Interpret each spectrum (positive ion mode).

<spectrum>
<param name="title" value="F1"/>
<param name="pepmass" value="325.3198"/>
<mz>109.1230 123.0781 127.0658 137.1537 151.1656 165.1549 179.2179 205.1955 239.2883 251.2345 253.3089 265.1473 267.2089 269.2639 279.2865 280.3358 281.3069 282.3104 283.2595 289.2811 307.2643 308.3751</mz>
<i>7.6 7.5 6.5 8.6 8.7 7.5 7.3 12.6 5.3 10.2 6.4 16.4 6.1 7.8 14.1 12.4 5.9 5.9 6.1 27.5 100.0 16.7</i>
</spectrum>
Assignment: Tentative composition C20H41N2O+. A better scan would help confirm this. Much of the strong signal is not assigned to this ion. RT 21.6 min.

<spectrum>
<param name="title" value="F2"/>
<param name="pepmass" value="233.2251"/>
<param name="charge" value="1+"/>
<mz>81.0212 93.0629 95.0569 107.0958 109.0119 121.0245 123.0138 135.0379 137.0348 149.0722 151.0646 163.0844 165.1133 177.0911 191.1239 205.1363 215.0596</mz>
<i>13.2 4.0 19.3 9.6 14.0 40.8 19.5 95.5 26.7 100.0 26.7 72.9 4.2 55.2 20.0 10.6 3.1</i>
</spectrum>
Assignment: The ion is C17H29+. A better scan would help confirm this. Much of the strong signal is not assigned to this ion. RT 22.3 min.

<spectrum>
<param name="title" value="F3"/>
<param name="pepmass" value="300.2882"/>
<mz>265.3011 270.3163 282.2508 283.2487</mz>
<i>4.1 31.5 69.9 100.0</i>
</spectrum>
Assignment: Tentative composition C18H38NO2+. A better scan would help confirm this. Much of the strong signal is not assigned to this ion. RT 22.6 min.

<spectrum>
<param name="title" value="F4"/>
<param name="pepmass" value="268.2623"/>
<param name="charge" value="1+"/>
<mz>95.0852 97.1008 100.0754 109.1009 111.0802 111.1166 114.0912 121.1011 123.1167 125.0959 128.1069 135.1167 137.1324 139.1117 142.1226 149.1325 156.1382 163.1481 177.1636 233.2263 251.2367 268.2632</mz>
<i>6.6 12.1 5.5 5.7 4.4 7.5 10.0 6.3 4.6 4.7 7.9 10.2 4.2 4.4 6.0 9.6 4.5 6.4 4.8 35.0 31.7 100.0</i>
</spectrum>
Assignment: Tentatively the lipid FA 17:1 amide (C17H33NO, [M+H]+). RT 22.7 min.
Peak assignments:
95.0852: C7H11+
97.1008: C7H13+
100.0754: C5H10NO+
109.1009: C8H13+
111.0802: C7H11O+
111.1166: C8H15+
114.0912: C6H12NO+
121.1011: C9H13+
123.1167: C9H15+
125.0959: C8H13O+
128.1069: C7H14NO+
135.1167: C10H15+
137.1324: C10H17+
139.1117: C9H15O+
142.1226: C8H16NO+
156.1382: C9H18NO+
233.2263: C17H29+
251.2367: C17H31O+
268.2632: C17H34NO+ (precursor)

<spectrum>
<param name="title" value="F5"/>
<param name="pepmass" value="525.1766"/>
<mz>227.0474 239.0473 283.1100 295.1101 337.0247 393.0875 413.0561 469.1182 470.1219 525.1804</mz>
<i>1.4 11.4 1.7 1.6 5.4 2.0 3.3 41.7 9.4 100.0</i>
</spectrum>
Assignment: Likely formula C25H34O8P2 ([M+H]+, ion C25H35O8P2+). RT 23.1 min.
Candidates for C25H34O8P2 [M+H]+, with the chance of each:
CC(C)(C)c1ccc(OP2(=O)OCC3(CO2)COP(=O)(Oc2ccc(C(C)(C)C)cc2)OC3)cc1 (in silico) 12%
CC(C)(C)c1ccccc1OP1(=O)OCC2(CO1)COP(=O)(Oc1ccccc1C(C)(C)C)OC2 (in silico) 5%
something else 83%
Peak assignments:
239.0473: C11H12O4P+
283.1100: C14H20O4P+
337.0247: C11H15O8P2+
413.0561: C17H19O8P2+
469.1182: C21H27O8P2+
525.1804: C25H35O8P2+ (precursor)

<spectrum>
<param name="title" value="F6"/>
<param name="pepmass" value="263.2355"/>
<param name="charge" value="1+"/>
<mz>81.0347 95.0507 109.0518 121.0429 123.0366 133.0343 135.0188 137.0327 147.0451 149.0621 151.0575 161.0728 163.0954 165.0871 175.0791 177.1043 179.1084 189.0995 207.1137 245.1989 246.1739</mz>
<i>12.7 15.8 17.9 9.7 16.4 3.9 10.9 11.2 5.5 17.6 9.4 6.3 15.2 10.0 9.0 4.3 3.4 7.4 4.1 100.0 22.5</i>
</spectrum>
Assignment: The ion is C18H31O+. A better scan would help confirm this. Much of the strong signal is not assigned to this ion. RT 22.1 min.

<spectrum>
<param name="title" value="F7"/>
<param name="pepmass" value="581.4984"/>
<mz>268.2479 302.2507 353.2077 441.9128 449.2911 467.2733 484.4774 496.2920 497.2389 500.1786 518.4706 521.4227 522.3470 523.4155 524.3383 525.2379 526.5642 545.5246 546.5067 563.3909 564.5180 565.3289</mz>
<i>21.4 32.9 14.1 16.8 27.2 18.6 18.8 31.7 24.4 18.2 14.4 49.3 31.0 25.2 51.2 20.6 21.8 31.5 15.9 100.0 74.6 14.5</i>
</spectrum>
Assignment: Tentative composition C36H66N2NaO2+. This ion alone may not settle the call. RT 22.5 min.

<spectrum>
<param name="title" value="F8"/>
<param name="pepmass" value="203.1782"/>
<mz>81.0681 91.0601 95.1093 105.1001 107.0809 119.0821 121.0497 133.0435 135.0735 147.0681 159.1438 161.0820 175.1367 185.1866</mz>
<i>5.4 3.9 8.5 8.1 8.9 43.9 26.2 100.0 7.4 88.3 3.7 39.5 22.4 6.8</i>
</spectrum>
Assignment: The ion is C15H23+. A better scan would help confirm this. Much of the strong signal is not assigned to this ion. RT 21.8 min.

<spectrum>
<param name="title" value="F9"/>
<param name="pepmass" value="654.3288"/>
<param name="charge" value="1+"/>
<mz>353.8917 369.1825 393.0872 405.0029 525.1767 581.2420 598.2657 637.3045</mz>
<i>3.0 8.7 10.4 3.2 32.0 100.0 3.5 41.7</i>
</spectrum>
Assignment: Tentative composition C33H54NO8P2+. RT 22.7 min.
Candidates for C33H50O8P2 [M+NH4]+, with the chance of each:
CC(C)(C)c1ccc(OP2(=O)OCC3(CO2)COP(=O)(Oc2ccc(C(C)(C)C)cc2C(C)(C)C)OC3)c(C(C)(C)C)c1 33%
something else 67%
Peak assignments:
369.1825: C19H30O5P+
393.0872: C15H23O8P2+
581.2420: C29H43O8P2+
637.3045: C33H51O8P2+

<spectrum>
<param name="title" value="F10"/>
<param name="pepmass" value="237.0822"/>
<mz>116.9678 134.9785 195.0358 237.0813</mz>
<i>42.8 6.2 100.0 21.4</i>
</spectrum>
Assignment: Likely calcium adduct ion: CaC8H21O3S+. RT 22.0 min.

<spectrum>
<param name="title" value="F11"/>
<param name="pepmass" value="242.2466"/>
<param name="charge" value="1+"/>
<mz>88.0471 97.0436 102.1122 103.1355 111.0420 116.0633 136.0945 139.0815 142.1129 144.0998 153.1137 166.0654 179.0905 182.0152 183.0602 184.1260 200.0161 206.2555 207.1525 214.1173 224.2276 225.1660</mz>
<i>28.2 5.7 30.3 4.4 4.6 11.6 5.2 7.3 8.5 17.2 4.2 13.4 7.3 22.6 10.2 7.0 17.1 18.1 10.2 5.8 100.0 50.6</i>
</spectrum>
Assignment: Tentative composition C15H32NO+. Much of the strong signal is not assigned to this ion. RT 22.0 min.

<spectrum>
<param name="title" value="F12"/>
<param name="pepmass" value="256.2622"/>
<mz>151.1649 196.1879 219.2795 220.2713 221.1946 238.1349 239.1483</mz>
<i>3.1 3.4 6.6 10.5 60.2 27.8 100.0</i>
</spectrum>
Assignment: Tentative composition C16H34NO+. Much of the strong signal is not assigned to this ion. RT 21.8 min.

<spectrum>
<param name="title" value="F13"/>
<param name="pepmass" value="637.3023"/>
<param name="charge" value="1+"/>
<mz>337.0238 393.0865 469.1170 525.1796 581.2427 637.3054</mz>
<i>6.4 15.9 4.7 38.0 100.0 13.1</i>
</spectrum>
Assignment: Tentative composition C33H51O8P2+. This ion alone may not settle the call. RT 22.7 min.
Peak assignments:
337.0238: C11H15O8P2+
393.0865: C15H23O8P2+
469.1170: C21H27O8P2+
525.1796: C25H35O8P2+
581.2427: C29H43O8P2+
637.3054: C33H51O8P2+ (precursor)

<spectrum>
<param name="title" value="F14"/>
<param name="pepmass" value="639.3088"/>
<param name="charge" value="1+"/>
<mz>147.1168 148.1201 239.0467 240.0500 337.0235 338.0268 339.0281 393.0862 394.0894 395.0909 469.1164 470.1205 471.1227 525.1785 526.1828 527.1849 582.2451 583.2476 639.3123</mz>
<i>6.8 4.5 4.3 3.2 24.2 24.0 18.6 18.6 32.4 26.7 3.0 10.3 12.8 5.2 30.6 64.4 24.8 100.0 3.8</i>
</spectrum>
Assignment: Precursor loses C4H8 to 583.2476. Small ions: 147.1168 C11H15+. Formula: undetermined. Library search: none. RT 22.8 min.

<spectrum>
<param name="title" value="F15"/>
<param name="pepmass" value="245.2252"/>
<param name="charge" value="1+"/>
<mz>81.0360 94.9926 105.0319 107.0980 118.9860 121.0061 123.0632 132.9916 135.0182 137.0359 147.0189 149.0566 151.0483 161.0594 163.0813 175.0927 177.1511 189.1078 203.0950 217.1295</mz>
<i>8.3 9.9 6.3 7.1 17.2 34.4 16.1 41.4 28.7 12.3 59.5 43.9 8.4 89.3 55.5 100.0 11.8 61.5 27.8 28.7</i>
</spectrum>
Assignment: The ion is C18H29+. A better scan would help confirm this. Much of the strong signal is not assigned to this ion. RT 22.6 min.

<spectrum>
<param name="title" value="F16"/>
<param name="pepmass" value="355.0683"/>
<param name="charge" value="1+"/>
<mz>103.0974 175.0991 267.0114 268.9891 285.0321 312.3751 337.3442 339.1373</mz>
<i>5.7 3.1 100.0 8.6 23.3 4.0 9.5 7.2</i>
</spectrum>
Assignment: Likely siloxane background ion. A better scan would help confirm this. RT 21.9 min.

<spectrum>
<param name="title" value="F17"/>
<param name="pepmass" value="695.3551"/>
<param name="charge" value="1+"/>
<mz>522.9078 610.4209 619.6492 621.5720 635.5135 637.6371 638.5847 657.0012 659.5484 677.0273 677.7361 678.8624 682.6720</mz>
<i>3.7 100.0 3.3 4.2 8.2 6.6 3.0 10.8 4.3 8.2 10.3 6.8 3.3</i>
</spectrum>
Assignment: Tentative composition C35H57N2O8P2+. This ion alone may not settle the call. Much of the strong signal is not assigned to this ion. RT 22.7 min.

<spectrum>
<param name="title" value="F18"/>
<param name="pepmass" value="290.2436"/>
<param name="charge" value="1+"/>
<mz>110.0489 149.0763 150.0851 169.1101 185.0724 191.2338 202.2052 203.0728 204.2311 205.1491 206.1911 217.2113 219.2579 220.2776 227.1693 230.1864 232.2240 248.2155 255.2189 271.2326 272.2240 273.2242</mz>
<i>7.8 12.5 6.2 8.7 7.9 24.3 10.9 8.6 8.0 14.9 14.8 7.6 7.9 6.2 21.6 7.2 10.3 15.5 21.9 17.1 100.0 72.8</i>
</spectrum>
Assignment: The ion is C17H33NNaO+. This ion alone may not settle the call. Much of the strong signal is not assigned to this ion. RT 22.2 min.

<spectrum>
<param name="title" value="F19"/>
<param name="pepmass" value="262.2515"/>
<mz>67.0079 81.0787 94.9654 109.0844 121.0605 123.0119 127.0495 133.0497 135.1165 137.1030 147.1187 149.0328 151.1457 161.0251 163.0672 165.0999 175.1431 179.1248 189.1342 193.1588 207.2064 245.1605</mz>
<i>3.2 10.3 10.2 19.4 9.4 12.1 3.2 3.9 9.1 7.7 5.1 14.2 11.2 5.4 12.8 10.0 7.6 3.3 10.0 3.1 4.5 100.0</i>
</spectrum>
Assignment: Tentative composition C18H32N+. A better scan would help confirm this. Much of the strong signal is not assigned to this ion. RT 21.5 min.

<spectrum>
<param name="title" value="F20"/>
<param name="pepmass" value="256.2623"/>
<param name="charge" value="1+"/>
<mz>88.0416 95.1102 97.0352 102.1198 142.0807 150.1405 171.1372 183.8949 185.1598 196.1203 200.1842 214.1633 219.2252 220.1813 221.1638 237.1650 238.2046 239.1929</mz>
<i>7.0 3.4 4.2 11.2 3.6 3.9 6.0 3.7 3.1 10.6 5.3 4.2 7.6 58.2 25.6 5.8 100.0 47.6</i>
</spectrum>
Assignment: Tentative composition C16H34NO+. A better scan would help confirm this. Much of the strong signal is not assigned to this ion. RT 22.8 min.

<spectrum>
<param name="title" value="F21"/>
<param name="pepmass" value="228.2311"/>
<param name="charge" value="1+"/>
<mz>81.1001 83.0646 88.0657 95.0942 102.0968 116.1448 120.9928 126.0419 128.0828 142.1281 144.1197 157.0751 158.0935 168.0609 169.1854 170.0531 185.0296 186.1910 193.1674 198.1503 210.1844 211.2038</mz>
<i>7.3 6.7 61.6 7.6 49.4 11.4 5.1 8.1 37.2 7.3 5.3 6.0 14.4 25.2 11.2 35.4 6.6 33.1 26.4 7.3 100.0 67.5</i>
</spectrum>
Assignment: Tentative composition C14H30NO+. Much of the strong signal is not assigned to this ion. RT 22.6 min.

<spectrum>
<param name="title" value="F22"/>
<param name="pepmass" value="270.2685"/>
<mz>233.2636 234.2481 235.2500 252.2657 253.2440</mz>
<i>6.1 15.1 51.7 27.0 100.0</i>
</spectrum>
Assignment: Precursor loses NH3 to 253.2440, 2 H2O to 234.2481. Formula: undetermined. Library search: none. RT 22.3 min.

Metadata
Source: Homo sapiens
Instrument: LTQ Orbitrap Velos
Sample metadata: method: lipidomics, positive mode; time: 12 hours; material: Calu-3 2B4 cells; treatment: mock infection
Study: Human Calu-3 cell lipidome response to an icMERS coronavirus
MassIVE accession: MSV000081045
